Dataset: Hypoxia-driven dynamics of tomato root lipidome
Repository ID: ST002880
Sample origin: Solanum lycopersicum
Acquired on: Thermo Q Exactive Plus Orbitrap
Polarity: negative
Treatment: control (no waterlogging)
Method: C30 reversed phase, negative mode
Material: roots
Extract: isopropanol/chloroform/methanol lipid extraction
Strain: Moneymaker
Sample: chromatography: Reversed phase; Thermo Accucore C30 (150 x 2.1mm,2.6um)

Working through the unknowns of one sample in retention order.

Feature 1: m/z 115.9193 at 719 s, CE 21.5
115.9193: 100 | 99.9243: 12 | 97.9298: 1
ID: Likely inorganic or metal-containing ion. This scan alone may not settle the call.

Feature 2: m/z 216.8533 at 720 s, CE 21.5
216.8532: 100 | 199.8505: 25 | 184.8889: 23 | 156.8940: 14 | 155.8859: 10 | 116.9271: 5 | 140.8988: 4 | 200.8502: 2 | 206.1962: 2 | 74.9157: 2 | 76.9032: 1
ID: Likely inorganic or metal-containing ion.

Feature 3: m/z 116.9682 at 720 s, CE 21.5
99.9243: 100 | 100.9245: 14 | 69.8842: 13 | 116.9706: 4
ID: Likely inorganic or metal-containing ion. This scan alone may not settle the call. The spectrum may be mixed.
